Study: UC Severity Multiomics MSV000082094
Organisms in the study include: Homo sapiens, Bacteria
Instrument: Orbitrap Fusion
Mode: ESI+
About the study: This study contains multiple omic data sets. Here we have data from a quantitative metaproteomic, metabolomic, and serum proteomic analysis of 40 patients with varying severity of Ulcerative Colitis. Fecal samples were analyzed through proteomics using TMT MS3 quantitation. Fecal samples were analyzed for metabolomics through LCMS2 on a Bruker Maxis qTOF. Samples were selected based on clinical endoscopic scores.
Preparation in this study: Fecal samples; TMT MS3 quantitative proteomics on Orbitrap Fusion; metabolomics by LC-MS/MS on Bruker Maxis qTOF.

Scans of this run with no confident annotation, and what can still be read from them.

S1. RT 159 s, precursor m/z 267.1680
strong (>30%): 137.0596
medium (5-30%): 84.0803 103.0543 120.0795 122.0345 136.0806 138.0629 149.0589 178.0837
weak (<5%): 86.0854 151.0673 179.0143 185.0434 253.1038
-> Tentative formulas, best first: C14H23N2O3+, score 0.16. Low-mass fragments fit 120.0795 C8H10N+, 84.0803 C5H10N+.

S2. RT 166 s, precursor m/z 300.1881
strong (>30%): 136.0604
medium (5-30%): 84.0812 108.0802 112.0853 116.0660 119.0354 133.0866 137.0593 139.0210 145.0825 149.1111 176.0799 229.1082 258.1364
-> Low-mass fragments fit 84.0812 C5H10N+.

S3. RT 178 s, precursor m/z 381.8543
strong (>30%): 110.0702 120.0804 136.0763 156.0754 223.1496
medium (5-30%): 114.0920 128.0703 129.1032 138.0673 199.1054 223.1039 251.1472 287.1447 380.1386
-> Low-mass fragments fit 156.0754 C6H10N3O2+, 128.0703 C6H10NO2+, 120.0804 C8H10N+, 110.0702 C5H8N3+.

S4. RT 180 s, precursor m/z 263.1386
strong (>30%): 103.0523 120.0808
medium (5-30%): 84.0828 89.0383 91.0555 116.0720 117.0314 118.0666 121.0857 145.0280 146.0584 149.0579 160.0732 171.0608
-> Ion C14H19N2O3+, likely [M+H]+ of C14H18N2O3; structure open. Class: Carboxylic acids and derivatives.
Fragment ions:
  146.0584 C9H8NO+
  145.0280 C9H5O2+
  120.0808 C8H10N+
  89.0383 C7H5+

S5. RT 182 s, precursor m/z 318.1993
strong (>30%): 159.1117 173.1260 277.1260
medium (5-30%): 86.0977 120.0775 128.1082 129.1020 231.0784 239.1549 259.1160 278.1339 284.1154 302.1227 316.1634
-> Unknown.

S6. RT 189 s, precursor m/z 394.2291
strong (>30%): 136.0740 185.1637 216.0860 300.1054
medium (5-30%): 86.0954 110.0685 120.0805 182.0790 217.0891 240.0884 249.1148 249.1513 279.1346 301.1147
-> Low-mass fragments fit 120.0805 C8H10N+, 86.0954 C5H12N+.

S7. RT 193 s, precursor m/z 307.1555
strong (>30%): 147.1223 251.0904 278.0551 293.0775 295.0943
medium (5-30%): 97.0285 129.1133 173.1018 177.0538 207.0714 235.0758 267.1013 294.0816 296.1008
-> Reads as metal adduct ion.

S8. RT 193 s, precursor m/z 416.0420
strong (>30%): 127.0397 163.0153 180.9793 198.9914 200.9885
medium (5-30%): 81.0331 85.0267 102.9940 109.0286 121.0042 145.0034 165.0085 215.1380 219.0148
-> Low-mass fragments fit 109.0286 C6H5O2+.

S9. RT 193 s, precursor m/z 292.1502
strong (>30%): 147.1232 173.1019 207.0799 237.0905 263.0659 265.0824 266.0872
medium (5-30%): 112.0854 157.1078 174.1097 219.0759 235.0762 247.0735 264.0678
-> Low-mass fragments fit 173.1019 C6H13N4O2+, 147.1232 C5H15N4O+.

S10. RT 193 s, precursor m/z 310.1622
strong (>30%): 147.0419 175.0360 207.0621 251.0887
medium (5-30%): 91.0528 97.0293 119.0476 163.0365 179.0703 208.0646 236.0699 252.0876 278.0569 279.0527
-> The ion is C16H24NO5+. Much of the strong signal is not assigned to this ion.

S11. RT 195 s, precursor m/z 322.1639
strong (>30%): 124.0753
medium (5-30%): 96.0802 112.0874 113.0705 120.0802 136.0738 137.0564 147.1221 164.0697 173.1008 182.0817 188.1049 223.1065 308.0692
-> Low-mass fragments fit 124.0753 C7H10NO+, 120.0802 C8H10N+, 113.0705 C5H9N2O+, 96.0802 C6H10N+.

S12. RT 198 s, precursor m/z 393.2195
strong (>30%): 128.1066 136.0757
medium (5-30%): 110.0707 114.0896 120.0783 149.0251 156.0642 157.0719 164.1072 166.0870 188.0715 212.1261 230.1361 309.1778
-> Low-mass fragments fit 136.0757 C8H10NO+, 128.1066 C7H14NO+.

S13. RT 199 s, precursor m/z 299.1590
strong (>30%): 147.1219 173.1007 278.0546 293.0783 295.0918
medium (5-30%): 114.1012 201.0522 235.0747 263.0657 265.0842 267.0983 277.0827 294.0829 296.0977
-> Low-mass fragments fit 114.1012 C5H12N3+.

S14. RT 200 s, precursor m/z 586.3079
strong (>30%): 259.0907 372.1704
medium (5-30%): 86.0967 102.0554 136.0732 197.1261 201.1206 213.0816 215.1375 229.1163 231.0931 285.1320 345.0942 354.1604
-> Low-mass fragments fit 86.0967 C5H12N+.

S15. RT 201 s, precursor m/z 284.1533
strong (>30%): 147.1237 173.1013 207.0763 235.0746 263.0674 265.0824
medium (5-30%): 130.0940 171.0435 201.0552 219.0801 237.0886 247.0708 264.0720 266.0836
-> Low-mass fragments fit 147.1237 C5H15N4O+.

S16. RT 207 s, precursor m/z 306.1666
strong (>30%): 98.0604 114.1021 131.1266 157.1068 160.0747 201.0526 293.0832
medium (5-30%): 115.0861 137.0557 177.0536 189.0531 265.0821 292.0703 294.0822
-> Low-mass fragments fit 157.1068 C6H13N4O+, 115.0861 C5H11N2O+, 98.0604 C5H8NO+.

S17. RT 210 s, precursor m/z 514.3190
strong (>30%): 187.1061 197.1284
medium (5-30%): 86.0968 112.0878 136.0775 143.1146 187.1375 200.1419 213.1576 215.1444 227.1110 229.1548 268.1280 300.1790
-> Ion formula probably C24H44N5O7+. A better scan would help confirm this.
Fragment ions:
  300.1790 C15H26NO5+
  268.1280 C12H18N3O4+
  229.1548 C11H21N2O3+
  227.1110 C8H19O7+
  213.1576 C11H21N2O2+
  200.1419 C14H18N+
  197.1284 C10H17N2O2+
  187.1061 C8H15N2O3+
  86.0968 C5H12N+

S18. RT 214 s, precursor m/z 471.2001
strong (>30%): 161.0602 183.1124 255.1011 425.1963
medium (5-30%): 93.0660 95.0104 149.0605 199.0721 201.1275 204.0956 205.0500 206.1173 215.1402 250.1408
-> Losses from the precursor: CH2O2 to 425.1963.

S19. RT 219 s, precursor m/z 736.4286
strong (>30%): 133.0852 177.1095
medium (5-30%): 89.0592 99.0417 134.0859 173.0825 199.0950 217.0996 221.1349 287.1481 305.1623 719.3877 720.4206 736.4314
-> Low-mass fragments fit 89.0592 C4H9O2+.

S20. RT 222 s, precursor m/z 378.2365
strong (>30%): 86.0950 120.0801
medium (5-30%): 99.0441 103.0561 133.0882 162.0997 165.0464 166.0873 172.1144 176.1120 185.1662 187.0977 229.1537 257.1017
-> Ion C20H32N3O4+, likely [M+H]+ of C20H31N3O4; structure open.
Fragment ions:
  229.1537 C11H21N2O3+
  120.0801 C8H10N+
  99.0441 C5H7O2+
  86.0950 C5H12N+
Chance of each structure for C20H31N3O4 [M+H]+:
  Leu-Val-Phe, CC(C)CC(N)C(=O)NC(C(=O)NC(Cc1ccccc1)C(=O)O)C(C)C (15%)
  Phe-Val-Ile, CCC(C)C(NC(=O)C(NC(=O)C(N)Cc1ccccc1)C(C)C)C(=O)O (4%)
  Phe-Leu-Val, CC(C)CC(NC(=O)C(N)Cc1ccccc1)C(=O)NC(C(=O)O)C(C)C (4%)
  Phe-Ile-Val, CCC(C)C(NC(=O)C(N)Cc1ccccc1)C(=O)NC(C(=O)O)C(C)C (4%)
  something else (73%)

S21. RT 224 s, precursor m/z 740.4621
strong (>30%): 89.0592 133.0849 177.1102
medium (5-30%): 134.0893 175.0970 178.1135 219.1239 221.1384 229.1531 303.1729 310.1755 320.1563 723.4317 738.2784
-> [M+NH4]+ of C32H66O17; probably HO-PEG16-OH, OCCOCCOCCOCCOCCOCCOCCOCCOCCOCCOCCOCCOCCOCCOCCOCCO or a near isomer.
Fragment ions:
  723.4317 C32H67O17+ loss of NH3
  303.1729 C22H23O+
  221.1384 C10H21O5+
  219.1239 C13H17NO2+•
  177.1102 C8H17O4+
  133.0849 C6H13O3+
  89.0592 C4H9O2+
Chance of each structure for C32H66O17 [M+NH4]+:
  HO-PEG16-OH, OCCOCCOCCOCCOCCOCCOCCOCCOCCOCCOCCOCCOCCOCCOCCOCCO (47%)
  something else (53%)

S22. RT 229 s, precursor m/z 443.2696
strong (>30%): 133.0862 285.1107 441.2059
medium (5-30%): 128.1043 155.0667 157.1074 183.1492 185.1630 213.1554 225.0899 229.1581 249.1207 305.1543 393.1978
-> Low-mass fragments fit 133.0862 C6H13O3+.

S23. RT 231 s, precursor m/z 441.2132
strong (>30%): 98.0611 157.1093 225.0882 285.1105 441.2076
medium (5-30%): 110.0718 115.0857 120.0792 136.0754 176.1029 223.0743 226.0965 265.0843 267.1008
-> Low-mass fragments fit 136.0754 C8H10NO+, 115.0857 C5H11N2O+.

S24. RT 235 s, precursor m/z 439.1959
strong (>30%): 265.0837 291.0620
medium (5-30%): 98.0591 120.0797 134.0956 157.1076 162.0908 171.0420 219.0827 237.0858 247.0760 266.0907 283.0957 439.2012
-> Ion C23H27N4O5+, likely [M+H]+ of C23H26N4O5; structure open. A better scan would help confirm this.
Fragment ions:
  283.0957 C17H15O4+
  266.0907 C15H12N3O2+
  265.0837 C17H13O3+
  237.0858 C11H13N2O4+
  171.0420 C9H5N3O+•
  162.0908 C10H12NO+
  157.1076 C6H13N4O+
  134.0956 C9H12N+
  120.0797 C8H10N+
  98.0591 C5H8NO+
Chance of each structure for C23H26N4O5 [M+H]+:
  NC(N)=NCCCCNC(=O)C1c2cc(C=CC(=O)O)ccc2OC1c1ccc(O)cc1 (27%)
  NC(N)=NCCCCNC(=O)C=Cc1ccc2c(c1)C(C(=O)O)C(c1ccc(O)cc1)O2 (5%)
  N=C(N)NCCCCNC(=O)C1C(=Cc2ccc(O)cc2)C(=O)OC1c1ccc(O)cc1 (in silico) (3%)
  something else (65%)

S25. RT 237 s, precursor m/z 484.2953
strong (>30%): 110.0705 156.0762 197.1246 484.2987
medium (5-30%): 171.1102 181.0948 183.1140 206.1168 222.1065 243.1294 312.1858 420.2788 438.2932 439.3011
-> Losses from the precursor: CH2O2 + H2O to 420.2788.

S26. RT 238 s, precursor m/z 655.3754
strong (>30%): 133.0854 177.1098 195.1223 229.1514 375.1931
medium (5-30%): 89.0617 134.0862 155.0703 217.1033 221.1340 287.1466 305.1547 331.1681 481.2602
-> Low-mass fragments fit 155.0703 C8H11O3+, 133.0854 C6H13O3+.

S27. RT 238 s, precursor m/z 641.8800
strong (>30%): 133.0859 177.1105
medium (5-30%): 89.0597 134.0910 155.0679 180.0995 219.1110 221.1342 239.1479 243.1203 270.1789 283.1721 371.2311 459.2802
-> Low-mass fragments fit 133.0859 C6H13O3+, 89.0597 C4H9O2+.

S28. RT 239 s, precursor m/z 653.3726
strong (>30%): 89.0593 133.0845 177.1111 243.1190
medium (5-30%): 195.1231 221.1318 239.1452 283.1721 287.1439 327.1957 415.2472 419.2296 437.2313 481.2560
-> Low-mass fragments fit 89.0593 C4H9O2+.

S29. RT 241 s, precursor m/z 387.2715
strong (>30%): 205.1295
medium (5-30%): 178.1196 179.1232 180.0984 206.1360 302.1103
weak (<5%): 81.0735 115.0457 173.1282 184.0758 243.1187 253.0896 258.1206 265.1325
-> The ion is C20H36N4NaO2+. A better scan would help confirm this.
Fragment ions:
  258.1206 C12H17N3NaO2+
  205.1295 C10H18N2NaO+
  184.0758 C12H10NO+
  180.0984 C8H15NNaO2+
  178.1196 C9H17NNaO+
